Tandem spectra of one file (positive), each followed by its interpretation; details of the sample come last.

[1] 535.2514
60.0213   6 | 70.0656   100 <C4H8N+> | 72.0812   30 <C4H10N+> | 84.0445   15 <C4H6NO+> | 84.0811   13 <C5H10N+> | 86.0965   59 <C5H12N+> | 101.0710   10 <C4H9N2O+> | 102.0551   6 <C4H8NO2+> | 110.0719   25 <C5H8N3+> | 120.0813   10 <C8H10N+> | 127.1028   7 | 129.1024   13 | 133.0609   8 <C4H9N2O3+> | 141.1026   36 <C7H13N2O+> | 169.0969   46 <C8H13N2O2+> | 171.1502   7 <C9H19N2O+> | 187.0720   11 | 201.1242   8 <C9H17N2O3+> | 204.0983   11 <C7H14N3O4+> | 217.0809   8 | 248.2288   6 | 301.1503   54 <C12H21N4O5+> | 339.1663   24 <C15H23N4O5+>
Result: Tentative composition C24H35N6O8+. This ion alone may not settle the call. RT 0.8 min.

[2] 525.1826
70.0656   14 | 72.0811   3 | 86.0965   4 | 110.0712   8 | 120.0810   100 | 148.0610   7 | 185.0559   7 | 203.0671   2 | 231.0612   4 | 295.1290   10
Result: By mass alone: 120.0810 C8H10N+, 110.0712 C5H8N3+, 70.0656 C4H8N+. Commonly read as 120.0810 (phenylalanine immonium), though other structures fit. Tentative formulas, best first: C22H29N4O11+ (score 0.11, explains 97%). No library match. RT 1.1 min.

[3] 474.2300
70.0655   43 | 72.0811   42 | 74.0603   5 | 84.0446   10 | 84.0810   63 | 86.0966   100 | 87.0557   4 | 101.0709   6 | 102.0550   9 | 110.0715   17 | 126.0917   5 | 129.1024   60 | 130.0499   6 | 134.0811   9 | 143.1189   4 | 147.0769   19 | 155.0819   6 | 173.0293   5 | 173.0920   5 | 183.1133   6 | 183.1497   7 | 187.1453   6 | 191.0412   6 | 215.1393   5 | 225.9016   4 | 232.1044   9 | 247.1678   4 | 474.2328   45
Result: By mass alone: 155.0819 C7H11N2O2+, 147.0769 C5H11N2O3+, 134.0811 C5H12NO3+, 130.0499 C5H8NO3+, 110.0715 C5H8N3+, 102.0550 C4H8NO2+, 101.0709 C4H9N2O+, 86.0966 C5H12N+, 84.0810 C5H10N+, 84.0446 C4H6NO+, 74.0603 C3H8NO+, 72.0811 C4H10N+, 70.0655 C4H8N+. Commonly read as 110.0715 (histidine immonium), 86.0966 (leucine or isoleucine immonium), 84.0810 (lysine or pipecolate immonium), though other structures fit. No confident formula. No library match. RT 1.1 min.

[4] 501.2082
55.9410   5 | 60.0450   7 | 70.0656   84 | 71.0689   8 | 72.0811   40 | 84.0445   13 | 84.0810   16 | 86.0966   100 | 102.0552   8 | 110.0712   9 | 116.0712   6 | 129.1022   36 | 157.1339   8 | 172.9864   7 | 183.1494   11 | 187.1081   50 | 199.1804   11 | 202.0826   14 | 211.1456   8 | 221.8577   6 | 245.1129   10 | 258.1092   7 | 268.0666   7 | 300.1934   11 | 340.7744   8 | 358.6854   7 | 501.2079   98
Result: By mass alone: 157.1339 C8H17N2O+, 116.0712 C5H10NO2+, 110.0712 C5H8N3+, 102.0552 C4H8NO2+, 86.0966 C5H12N+, 84.0810 C5H10N+, 84.0445 C4H6NO+, 72.0811 C4H10N+, 70.0656 C4H8N+, 60.0450 C2H6NO+. Commonly read as 86.0966 (leucine or isoleucine immonium), 84.0810 (lysine or pipecolate immonium), 70.0656 (proline immonium), though other structures fit. No confident formula. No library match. RT 1.5 min.

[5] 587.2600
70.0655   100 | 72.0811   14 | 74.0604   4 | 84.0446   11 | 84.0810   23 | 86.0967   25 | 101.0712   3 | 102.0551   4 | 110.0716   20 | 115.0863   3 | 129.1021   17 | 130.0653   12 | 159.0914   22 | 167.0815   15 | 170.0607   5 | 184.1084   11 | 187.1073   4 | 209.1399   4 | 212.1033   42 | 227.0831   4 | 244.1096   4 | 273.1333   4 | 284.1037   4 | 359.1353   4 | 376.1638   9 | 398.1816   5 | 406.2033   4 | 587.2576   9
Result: By mass alone: 167.0815 C8H11N2O2+, 159.0914 C10H11N2+, 130.0653 C9H8N+, 110.0716 C5H8N3+, 86.0967 C5H12N+, 84.0810 C5H10N+, 84.0446 C4H6NO+, 72.0811 C4H10N+, 70.0655 C4H8N+. Commonly read as 159.0914 (tryptophan immonium), 110.0716 (histidine immonium), 86.0967 (leucine or isoleucine immonium), though other structures fit. No confident formula. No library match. RT 2.0 min.

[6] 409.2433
56.0500   6 <C3H6N+> | 60.0448   7 <C2H6NO+> | 70.0655   58 <C4H8N+> | 72.0811   68 <C4H10N+> | 84.0446   20 <C4H6NO+> | 84.0810   43 <C5H10N+> | 85.0842   5 | 86.0966   100 <C5H12N+> | 87.0555   8 <C3H7N2O+> | 87.0998   6 | 88.0394   17 <C3H6NO2+> | 102.0551   11 <C4H8NO2+> | 110.0715   24 <C5H8N3+> | 120.0810   24 <C8H10N+> | 129.1023   39 | 130.0501   5 <C5H8NO3+> | 136.0759   17 <C8H10NO+> | 140.0683   8 | 141.1023   7 <C7H13N2O+> | 143.1185   14 <C7H15N2O+> | 148.0609   8 <C5H10NO4+> | 173.1290   8 <C8H17N2O2+> | 183.1138   5 <C9H15N2O2+> | 201.1238   32 <C9H17N2O3+> | 211.1054   27 | 264.1693   8 | 310.1739   79 | 409.2436   96 <C20H33N4O5+ (precursor)>
Result: Tentative composition C20H33N4O5+. The call may need more than this one scan. RT 2.3 min.
Ranked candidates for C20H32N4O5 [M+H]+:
CC(C)C(NC(=O)C1CCCN1C(=O)C1CCCN1C(=O)C1CCCN1)C(=O)O (in silico) (0.10)
something else (0.90)

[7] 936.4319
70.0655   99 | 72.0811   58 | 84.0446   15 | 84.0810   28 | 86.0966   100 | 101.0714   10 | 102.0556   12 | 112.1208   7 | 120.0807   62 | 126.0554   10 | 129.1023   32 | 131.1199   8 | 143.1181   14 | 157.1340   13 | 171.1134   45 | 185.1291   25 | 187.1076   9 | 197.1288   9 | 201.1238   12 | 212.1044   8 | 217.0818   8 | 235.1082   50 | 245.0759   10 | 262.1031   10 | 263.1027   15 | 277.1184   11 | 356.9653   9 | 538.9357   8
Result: By mass alone: 171.1134 C8H15N2O2+, 157.1340 C8H17N2O+, 143.1181 C7H15N2O+, 126.0554 C6H8NO2+, 120.0807 C8H10N+, 102.0556 C4H8NO2+, 101.0714 C4H9N2O+, 86.0966 C5H12N+, 84.0810 C5H10N+, 84.0446 C4H6NO+, 72.0811 C4H10N+, 70.0655 C4H8N+. Commonly read as 120.0807 (phenylalanine immonium), 86.0966 (leucine or isoleucine immonium), 84.0810 (lysine or pipecolate immonium), though other structures fit. No confident formula. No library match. RT 3.0 min.

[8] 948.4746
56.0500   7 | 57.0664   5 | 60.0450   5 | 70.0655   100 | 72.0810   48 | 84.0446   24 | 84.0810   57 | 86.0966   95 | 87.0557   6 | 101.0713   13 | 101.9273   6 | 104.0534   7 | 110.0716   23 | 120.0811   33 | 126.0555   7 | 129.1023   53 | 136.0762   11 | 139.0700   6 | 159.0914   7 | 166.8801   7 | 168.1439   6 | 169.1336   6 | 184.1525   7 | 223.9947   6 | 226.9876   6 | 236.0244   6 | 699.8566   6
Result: By mass alone: 169.1336 C9H17N2O+, 159.0914 C10H11N2+, 136.0762 C8H10NO+, 126.0555 C6H8NO2+, 120.0811 C8H10N+, 110.0716 C5H8N3+, 101.0713 C4H9N2O+, 87.0557 C3H7N2O+, 86.0966 C5H12N+, 84.0810 C5H10N+, 84.0446 C4H6NO+, 72.0810 C4H10N+, 70.0655 C4H8N+, 60.0450 C2H6NO+, 56.0500 C3H6N+. Commonly read as 120.0811 (phenylalanine immonium), 110.0716 (histidine immonium), 86.0966 (leucine or isoleucine immonium), though other structures fit. No confident formula. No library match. RT 3.7 min.

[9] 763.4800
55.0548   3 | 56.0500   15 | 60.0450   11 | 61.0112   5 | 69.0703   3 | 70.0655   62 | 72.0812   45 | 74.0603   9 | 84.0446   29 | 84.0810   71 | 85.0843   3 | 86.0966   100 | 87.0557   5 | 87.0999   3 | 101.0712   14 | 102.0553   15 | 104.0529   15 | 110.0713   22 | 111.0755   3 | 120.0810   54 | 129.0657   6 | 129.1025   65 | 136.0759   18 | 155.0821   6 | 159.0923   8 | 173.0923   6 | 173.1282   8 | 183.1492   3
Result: By mass alone: 173.0923 C7H13N2O3+, 159.0923 C10H11N2+, 155.0821 C7H11N2O2+, 136.0759 C8H10NO+, 129.0657 C5H9N2O2+, 120.0810 C8H10N+, 110.0713 C5H8N3+, 102.0553 C4H8NO2+, 101.0712 C4H9N2O+, 87.0557 C3H7N2O+, 86.0966 C5H12N+, 84.0810 C5H10N+, 84.0446 C4H6NO+, 74.0603 C3H8NO+, 72.0812 C4H10N+, 70.0655 C4H8N+, 60.0450 C2H6NO+, 56.0500 C3H6N+. Commonly read as 136.0759 (tyrosine immonium), 120.0810 (phenylalanine immonium), 110.0713 (histidine immonium), though other structures fit. No confident formula. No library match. RT 3.7 min.

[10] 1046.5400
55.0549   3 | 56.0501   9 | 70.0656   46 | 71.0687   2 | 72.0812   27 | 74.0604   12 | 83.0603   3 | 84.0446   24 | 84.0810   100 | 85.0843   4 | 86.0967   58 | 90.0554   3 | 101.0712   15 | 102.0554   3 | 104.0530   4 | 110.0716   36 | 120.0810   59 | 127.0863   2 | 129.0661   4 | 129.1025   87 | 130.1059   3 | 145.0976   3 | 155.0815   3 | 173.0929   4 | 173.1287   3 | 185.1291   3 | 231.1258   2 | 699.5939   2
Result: By mass alone: 120.0810 C8H10N+, 110.0716 C5H8N3+, 101.0712 C4H9N2O+, 86.0967 C5H12N+, 84.0810 C5H10N+, 84.0446 C4H6NO+, 74.0604 C3H8NO+, 72.0812 C4H10N+, 70.0656 C4H8N+, 56.0501 C3H6N+. Commonly read as 120.0810 (phenylalanine immonium), 110.0716 (histidine immonium), 86.0967 (leucine or isoleucine immonium), though other structures fit. No confident formula. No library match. RT 3.9 min.

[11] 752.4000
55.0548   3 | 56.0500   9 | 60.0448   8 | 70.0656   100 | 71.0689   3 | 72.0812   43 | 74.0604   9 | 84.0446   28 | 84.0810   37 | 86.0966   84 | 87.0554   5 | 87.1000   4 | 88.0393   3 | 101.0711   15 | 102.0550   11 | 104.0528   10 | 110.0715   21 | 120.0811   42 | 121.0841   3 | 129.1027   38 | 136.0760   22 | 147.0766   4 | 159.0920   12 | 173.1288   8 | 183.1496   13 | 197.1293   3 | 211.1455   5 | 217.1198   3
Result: By mass alone: 173.1288 C8H17N2O2+, 159.0920 C10H11N2+, 136.0760 C8H10NO+, 120.0811 C8H10N+, 110.0715 C5H8N3+, 102.0550 C4H8NO2+, 101.0711 C4H9N2O+, 86.0966 C5H12N+, 84.0810 C5H10N+, 84.0446 C4H6NO+, 74.0604 C3H8NO+, 72.0812 C4H10N+, 70.0656 C4H8N+, 60.0448 C2H6NO+, 56.0500 C3H6N+. Commonly read as 136.0760 (tyrosine immonium), 120.0811 (phenylalanine immonium), 110.0715 (histidine immonium), though other structures fit. No confident formula. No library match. RT 3.9 min.

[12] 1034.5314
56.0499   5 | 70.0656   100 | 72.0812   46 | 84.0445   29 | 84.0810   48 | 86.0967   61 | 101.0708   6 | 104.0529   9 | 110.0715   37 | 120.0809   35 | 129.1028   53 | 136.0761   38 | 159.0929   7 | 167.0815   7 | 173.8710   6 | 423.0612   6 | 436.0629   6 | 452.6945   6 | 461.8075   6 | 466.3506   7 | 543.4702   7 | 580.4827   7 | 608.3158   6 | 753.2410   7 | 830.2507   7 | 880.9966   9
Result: By mass alone: 167.0815 C8H11N2O2+, 136.0761 C8H10NO+, 120.0809 C8H10N+, 110.0715 C5H8N3+, 101.0708 C4H9N2O+, 86.0967 C5H12N+, 84.0810 C5H10N+, 84.0445 C4H6NO+, 72.0812 C4H10N+, 70.0656 C4H8N+, 56.0499 C3H6N+. Commonly read as 136.0761 (tyrosine immonium), 120.0809 (phenylalanine immonium), 110.0715 (histidine immonium), though other structures fit. No confident formula. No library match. RT 4.0 min.

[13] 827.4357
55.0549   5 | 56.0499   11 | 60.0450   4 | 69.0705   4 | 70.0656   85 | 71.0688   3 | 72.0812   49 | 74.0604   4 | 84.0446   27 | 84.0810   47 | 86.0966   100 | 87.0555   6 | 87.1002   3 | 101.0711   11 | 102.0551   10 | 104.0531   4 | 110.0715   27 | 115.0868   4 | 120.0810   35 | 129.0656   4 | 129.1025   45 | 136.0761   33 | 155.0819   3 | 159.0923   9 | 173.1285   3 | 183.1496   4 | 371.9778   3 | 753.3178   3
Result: By mass alone: 159.0923 C10H11N2+, 136.0761 C8H10NO+, 120.0810 C8H10N+, 110.0715 C5H8N3+, 102.0551 C4H8NO2+, 101.0711 C4H9N2O+, 87.0555 C3H7N2O+, 86.0966 C5H12N+, 84.0810 C5H10N+, 84.0446 C4H6NO+, 72.0812 C4H10N+, 70.0656 C4H8N+, 56.0499 C3H6N+, 55.0549 C4H7+. Commonly read as 136.0761 (tyrosine immonium), 120.0810 (phenylalanine immonium), 110.0715 (histidine immonium), though other structures fit. No confident formula. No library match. RT 4.0 min.

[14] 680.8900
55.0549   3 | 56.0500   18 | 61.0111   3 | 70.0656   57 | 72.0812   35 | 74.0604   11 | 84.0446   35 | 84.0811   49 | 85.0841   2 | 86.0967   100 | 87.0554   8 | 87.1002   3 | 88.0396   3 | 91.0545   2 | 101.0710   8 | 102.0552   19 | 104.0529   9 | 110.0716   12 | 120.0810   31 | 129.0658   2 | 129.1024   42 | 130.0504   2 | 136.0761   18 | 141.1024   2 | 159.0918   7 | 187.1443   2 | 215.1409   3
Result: By mass alone: 159.0918 C10H11N2+, 136.0761 C8H10NO+, 120.0810 C8H10N+, 110.0716 C5H8N3+, 102.0552 C4H8NO2+, 101.0710 C4H9N2O+, 87.0554 C3H7N2O+, 86.0967 C5H12N+, 84.0811 C5H10N+, 84.0446 C4H6NO+, 74.0604 C3H8NO+, 72.0812 C4H10N+, 70.0656 C4H8N+, 56.0500 C3H6N+. Commonly read as 136.0761 (tyrosine immonium), 120.0810 (phenylalanine immonium), 86.0967 (leucine or isoleucine immonium), though other structures fit. No confident formula. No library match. RT 4.1 min.

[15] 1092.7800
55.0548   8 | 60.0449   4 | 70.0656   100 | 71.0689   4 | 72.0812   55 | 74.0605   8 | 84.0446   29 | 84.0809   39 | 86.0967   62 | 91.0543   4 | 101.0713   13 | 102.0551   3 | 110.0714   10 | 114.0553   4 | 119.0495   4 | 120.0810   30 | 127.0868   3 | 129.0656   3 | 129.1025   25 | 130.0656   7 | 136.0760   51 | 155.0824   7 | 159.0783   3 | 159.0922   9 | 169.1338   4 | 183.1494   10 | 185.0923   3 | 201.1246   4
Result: By mass alone: 159.0922 C10H11N2+, 136.0760 C8H10NO+, 130.0656 C9H8N+, 120.0810 C8H10N+, 110.0714 C5H8N3+, 101.0713 C4H9N2O+, 86.0967 C5H12N+, 84.0809 C5H10N+, 84.0446 C4H6NO+, 74.0605 C3H8NO+, 72.0812 C4H10N+, 70.0656 C4H8N+, 55.0548 C4H7+. Commonly read as 136.0760 (tyrosine immonium), 120.0810 (phenylalanine immonium), 86.0967 (leucine or isoleucine immonium), though other structures fit. No confident formula. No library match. RT 4.1 min.

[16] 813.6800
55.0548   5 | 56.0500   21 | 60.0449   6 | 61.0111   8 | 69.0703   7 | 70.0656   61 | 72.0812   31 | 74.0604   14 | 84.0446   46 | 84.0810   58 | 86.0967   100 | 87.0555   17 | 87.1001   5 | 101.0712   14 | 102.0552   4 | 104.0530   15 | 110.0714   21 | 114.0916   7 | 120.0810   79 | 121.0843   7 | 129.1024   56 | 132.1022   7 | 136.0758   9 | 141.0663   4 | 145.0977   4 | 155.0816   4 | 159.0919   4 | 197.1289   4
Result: By mass alone: 136.0758 C8H10NO+, 132.1022 C6H14NO2+, 120.0810 C8H10N+, 114.0916 C6H12NO+, 110.0714 C5H8N3+, 101.0712 C4H9N2O+, 87.0555 C3H7N2O+, 86.0967 C5H12N+, 84.0810 C5H10N+, 84.0446 C4H6NO+, 74.0604 C3H8NO+, 72.0812 C4H10N+, 70.0656 C4H8N+, 69.0703 C5H9+, 60.0449 C2H6NO+, 56.0500 C3H6N+, 55.0548 C4H7+. Commonly read as 120.0810 (phenylalanine immonium), 110.0714 (histidine immonium), 86.0967 (leucine or isoleucine immonium), though other structures fit. No confident formula. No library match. RT 4.1 min.

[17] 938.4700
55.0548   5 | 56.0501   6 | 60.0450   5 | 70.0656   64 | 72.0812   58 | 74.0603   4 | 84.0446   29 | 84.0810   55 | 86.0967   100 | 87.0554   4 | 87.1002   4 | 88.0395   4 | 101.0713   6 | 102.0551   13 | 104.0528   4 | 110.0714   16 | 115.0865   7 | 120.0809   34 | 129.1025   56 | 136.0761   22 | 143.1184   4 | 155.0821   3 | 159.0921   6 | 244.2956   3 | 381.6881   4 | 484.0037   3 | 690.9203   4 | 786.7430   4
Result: By mass alone: 159.0921 C10H11N2+, 136.0761 C8H10NO+, 120.0809 C8H10N+, 115.0865 C5H11N2O+, 110.0714 C5H8N3+, 102.0551 C4H8NO2+, 101.0713 C4H9N2O+, 86.0967 C5H12N+, 84.0810 C5H10N+, 84.0446 C4H6NO+, 72.0812 C4H10N+, 70.0656 C4H8N+, 56.0501 C3H6N+. Commonly read as 136.0761 (tyrosine immonium), 120.0809 (phenylalanine immonium), 110.0714 (histidine immonium), though other structures fit. No confident formula. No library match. RT 4.3 min.

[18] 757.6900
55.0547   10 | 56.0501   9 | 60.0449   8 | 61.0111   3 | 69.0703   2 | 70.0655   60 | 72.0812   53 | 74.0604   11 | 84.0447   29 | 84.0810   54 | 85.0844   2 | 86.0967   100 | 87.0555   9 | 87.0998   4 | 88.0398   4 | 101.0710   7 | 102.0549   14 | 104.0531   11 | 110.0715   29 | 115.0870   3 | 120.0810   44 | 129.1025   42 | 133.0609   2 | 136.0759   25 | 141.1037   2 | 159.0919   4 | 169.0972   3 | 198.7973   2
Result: By mass alone: 136.0759 C8H10NO+, 120.0810 C8H10N+, 110.0715 C5H8N3+, 102.0549 C4H8NO2+, 101.0710 C4H9N2O+, 87.0555 C3H7N2O+, 86.0967 C5H12N+, 84.0810 C5H10N+, 84.0447 C4H6NO+, 74.0604 C3H8NO+, 72.0812 C4H10N+, 70.0655 C4H8N+, 60.0449 C2H6NO+, 56.0501 C3H6N+, 55.0547 C4H7+. Commonly read as 136.0759 (tyrosine immonium), 120.0810 (phenylalanine immonium), 110.0715 (histidine immonium), though other structures fit. No confident formula. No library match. RT 4.3 min.

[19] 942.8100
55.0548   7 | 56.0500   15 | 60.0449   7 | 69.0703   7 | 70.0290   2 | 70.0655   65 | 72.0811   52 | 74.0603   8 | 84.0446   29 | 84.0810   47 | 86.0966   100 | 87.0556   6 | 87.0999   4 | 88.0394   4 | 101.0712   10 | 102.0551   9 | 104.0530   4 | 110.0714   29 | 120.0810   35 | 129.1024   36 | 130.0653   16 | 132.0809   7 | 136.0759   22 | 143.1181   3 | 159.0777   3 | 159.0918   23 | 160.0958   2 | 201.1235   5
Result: By mass alone: 159.0918 C10H11N2+, 136.0759 C8H10NO+, 132.0809 C9H10N+, 130.0653 C9H8N+, 120.0810 C8H10N+, 110.0714 C5H8N3+, 102.0551 C4H8NO2+, 101.0712 C4H9N2O+, 87.0556 C3H7N2O+, 86.0966 C5H12N+, 84.0810 C5H10N+, 84.0446 C4H6NO+, 74.0603 C3H8NO+, 72.0811 C4H10N+, 70.0655 C4H8N+, 69.0703 C5H9+, 60.0449 C2H6NO+, 56.0500 C3H6N+, 55.0548 C4H7+. Commonly read as 159.0918 (tryptophan immonium), 136.0759 (tyrosine immonium), 130.0653 (indole methylene), though other structures fit. No confident formula. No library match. RT 4.6 min.

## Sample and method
Organism: Mus musculus
Acquired on: Q Exactive
Preparation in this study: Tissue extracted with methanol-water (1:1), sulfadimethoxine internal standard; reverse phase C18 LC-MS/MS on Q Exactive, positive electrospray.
Material: stomach
Extract: methanol-water (1:1)
Method: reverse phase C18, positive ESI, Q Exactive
Data set: ABX 3D Mouse Plates 1-16
